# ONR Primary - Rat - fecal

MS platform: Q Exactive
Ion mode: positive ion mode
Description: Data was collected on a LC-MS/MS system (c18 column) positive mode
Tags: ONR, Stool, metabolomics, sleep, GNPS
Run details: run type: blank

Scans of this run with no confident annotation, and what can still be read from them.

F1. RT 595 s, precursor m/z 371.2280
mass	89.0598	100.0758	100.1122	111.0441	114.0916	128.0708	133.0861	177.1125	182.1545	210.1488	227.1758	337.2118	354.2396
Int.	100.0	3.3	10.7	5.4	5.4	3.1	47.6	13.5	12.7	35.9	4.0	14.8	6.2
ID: Likely Octaethylene glycol, OCCOCCOCCOCCOCCOCCOCCOCCO or a close isomer (C16H34O9, [M+H]+).
Annotated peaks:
m/z 89.0598 C4H9O2+
m/z 111.0441 C6H7O2+
m/z 133.0861 C6H13O3+
m/z 177.1125 C8H17O4+
Candidates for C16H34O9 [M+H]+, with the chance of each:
Octaethylene glycol, OCCOCCOCCOCCOCCOCCOCCOCCO (0.18)
not listed (0.82)

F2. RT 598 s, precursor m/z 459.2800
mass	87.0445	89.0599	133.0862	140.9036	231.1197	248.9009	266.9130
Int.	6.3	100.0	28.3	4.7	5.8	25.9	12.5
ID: [M+H]+ of C20H42O11, probably decaethylene glycol, OCCOCCOCCOCCOCCOCCOCCOCCOCCOCCO. Class: Organooxygen compounds.
Annotated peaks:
m/z 87.0445 C4H7O2+
m/z 89.0599 C4H9O2+ from *CCOCCO
m/z 133.0862 C6H13O3+ from *CCOCCOCCO
Candidates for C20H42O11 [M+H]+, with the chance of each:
decaethylene glycol, OCCOCCOCCOCCOCCOCCOCCOCCOCCOCCO (0.87)
not listed (0.13)

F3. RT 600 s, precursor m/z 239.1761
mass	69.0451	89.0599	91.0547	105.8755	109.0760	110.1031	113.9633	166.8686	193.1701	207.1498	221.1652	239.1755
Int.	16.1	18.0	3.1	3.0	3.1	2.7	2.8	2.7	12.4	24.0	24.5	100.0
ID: Tentative composition C13H23N2O2+.
Annotated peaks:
m/z 69.0451 C3H5N2+
m/z 91.0547 C7H7+
m/z 109.0760 C6H9N2+
m/z 193.1701 C12H21N2+
m/z 207.1498 C12H19N2O+
m/z 221.1652 C13H21N2O+
m/z 239.1755 C13H23N2O2+ precursor

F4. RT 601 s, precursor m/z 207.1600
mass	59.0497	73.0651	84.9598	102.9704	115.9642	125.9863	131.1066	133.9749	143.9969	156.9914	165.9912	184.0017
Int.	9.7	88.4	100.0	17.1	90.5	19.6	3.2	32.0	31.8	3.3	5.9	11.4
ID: Likely formula C10H22O4 ([M+H]+, ion C10H23O4+). Some main peaks are unassigned, so the spectrum may be mixed.

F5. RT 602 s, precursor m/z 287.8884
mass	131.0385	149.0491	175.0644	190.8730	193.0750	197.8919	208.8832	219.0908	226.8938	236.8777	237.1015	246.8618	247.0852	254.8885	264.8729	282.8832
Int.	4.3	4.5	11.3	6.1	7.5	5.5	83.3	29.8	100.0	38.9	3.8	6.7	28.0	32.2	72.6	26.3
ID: Likely inorganic or metal-containing ion.

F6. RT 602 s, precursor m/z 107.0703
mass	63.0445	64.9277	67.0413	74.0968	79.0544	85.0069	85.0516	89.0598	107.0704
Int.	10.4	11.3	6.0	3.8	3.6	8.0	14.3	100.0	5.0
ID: [M+H]+ of C4H10O3; best candidate, uncertain: Diethylene glycol, OCCOCCO. The call may need more than this one scan.
Annotated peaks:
m/z 63.0445 C2H7O2+
m/z 89.0598 C4H9O2+
m/z 107.0704 C4H11O3+ precursor
Candidates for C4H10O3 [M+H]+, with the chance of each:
Diethylene glycol, OCCOCCO (0.55)
not listed (0.45)

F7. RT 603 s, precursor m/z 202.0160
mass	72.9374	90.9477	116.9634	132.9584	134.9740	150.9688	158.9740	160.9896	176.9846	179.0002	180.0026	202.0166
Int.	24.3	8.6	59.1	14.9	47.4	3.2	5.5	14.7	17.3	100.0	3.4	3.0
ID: Likely inorganic or metal-containing ion.

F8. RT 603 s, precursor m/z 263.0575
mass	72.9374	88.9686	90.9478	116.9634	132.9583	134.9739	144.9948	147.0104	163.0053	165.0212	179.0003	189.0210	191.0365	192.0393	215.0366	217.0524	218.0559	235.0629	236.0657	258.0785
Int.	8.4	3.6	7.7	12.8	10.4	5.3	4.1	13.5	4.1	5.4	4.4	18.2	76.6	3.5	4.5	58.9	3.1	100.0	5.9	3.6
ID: Probably not a sample metabolite as such: iron adduct ion, FeC9H19O5+.

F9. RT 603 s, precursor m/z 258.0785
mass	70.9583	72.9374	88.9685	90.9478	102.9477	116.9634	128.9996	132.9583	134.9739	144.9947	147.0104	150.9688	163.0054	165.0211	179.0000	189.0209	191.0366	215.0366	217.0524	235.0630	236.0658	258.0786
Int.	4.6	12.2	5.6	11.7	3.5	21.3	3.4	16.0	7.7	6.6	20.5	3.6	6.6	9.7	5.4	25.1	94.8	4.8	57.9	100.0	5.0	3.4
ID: Probably not a sample metabolite as such: iron adduct ion, FeC10H20NO3+.

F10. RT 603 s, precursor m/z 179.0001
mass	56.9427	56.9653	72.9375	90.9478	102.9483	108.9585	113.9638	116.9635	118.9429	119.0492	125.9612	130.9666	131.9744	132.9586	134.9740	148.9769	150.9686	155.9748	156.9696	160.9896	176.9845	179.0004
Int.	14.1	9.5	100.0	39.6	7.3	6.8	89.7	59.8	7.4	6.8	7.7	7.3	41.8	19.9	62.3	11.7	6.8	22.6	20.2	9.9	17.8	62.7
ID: Likely inorganic or metal-containing ion.

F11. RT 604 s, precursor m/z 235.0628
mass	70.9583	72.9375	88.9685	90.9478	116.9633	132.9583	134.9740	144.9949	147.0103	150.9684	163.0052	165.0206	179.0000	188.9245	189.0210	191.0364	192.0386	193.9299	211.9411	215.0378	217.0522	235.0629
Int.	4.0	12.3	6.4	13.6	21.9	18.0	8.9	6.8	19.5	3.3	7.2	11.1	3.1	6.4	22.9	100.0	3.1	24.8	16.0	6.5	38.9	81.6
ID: Losses from the precursor: H2O to 217.0522, C2H6O to 189.0210. Candidate ion formulas, none certain: C12H12ClN2O+ 0.42; C11H12N2O2P+ 0.10. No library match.

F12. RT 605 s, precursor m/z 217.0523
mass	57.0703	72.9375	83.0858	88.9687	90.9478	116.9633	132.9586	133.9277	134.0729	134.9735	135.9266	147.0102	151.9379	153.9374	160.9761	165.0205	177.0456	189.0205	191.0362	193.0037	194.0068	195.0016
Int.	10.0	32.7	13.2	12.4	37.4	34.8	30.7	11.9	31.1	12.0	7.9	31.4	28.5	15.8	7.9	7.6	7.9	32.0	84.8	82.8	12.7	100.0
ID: Losses from the precursor: C2H4 to 189.0205. Fragments with one fitting formula: 83.0858 C6H11+, 57.0703 C4H9+. Formula: undetermined. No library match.

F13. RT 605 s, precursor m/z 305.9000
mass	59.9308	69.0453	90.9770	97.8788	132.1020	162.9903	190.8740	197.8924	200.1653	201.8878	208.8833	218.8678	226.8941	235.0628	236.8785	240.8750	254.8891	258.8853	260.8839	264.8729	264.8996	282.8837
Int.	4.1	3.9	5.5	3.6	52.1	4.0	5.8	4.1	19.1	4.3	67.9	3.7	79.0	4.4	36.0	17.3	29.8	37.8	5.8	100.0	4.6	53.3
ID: Likely inorganic or metal-containing ion.

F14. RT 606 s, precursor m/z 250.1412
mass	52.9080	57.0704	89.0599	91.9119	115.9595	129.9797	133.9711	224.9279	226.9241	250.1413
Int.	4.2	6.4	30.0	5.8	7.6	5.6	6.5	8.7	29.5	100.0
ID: [M+Na]+ of C12H21NO3; best candidate, uncertain: C8-homoserine lactone, CCCCCCCC(=O)NC1CCOC1=O.

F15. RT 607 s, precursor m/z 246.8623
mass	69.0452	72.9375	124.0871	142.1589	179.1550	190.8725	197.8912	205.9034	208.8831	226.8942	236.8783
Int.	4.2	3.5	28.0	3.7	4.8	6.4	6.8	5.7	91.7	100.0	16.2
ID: Likely inorganic or metal-containing ion.

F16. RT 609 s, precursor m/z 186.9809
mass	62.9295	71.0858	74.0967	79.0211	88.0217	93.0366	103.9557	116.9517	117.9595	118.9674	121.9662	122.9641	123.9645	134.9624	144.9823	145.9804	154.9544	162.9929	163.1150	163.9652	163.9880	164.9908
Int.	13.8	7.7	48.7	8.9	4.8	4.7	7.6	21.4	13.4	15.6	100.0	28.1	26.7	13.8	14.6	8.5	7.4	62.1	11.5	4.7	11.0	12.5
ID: Likely inorganic or metal-containing ion.

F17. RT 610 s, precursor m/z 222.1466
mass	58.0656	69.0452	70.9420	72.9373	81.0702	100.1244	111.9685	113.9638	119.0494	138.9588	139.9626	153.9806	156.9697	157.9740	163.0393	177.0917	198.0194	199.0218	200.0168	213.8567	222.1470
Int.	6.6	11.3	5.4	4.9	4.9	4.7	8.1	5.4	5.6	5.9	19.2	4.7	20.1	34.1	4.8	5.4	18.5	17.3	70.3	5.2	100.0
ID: Fragments with one fitting formula: 81.0702 C6H9+, 58.0656 C3H8N+. Formula: undetermined. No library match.

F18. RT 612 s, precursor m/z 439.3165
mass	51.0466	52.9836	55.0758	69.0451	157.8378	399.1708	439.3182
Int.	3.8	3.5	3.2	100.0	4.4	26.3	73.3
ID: Fragments with one fitting formula: 69.0451 C3H5N2+. Candidate ion formulas, none certain: C24H43N2O5+ 0.16. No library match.

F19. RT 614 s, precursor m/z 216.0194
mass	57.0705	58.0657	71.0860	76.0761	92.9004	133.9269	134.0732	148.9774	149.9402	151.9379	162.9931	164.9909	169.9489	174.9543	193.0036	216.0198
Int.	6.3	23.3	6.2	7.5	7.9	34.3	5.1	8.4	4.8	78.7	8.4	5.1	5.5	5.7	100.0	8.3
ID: Fragments with one fitting formula: 76.0761 C3H10NO+, 58.0657 C3H8N+. Formula: undetermined. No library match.

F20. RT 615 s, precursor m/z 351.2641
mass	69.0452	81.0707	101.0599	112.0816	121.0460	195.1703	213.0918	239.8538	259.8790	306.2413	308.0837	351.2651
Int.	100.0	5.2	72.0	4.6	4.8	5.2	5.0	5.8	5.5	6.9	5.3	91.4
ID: Candidate ion formulas, none certain: C20H35N2O3+ 0.73. The first would be C20H34N2O3 as [M+H]+. If C20H35N2O3+: main product ions: 101.0599 C5H9O2+, 81.0707 C6H9+, 69.0452 C3H5N2+. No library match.

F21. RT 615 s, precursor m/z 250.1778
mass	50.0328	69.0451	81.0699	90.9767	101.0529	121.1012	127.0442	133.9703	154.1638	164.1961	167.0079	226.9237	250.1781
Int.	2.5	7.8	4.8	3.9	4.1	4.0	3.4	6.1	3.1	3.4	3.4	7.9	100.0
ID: Composition C13H25NNaO2+; not identified further. This ion alone may not settle the call.

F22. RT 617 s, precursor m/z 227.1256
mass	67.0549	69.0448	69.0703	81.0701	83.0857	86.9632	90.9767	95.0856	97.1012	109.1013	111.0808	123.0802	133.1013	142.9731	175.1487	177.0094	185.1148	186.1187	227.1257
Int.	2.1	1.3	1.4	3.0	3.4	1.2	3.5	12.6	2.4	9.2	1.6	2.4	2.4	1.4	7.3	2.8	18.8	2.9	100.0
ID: Tentative composition C10H20NaO4+. The call may need more than this one scan.
Annotated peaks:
m/z 67.0549 C5H7+
m/z 69.0703 C5H9+
m/z 81.0701 C6H9+
m/z 83.0857 C6H11+
m/z 95.0856 C7H11+
m/z 97.1012 C7H13+
m/z 109.1013 C8H13+
m/z 111.0808 C7H11O+
m/z 123.0802 C8H11O+
m/z 133.1013 C10H13+
m/z 185.1148 C8H18NaO3+
m/z 227.1257 C10H20NaO4+ precursor
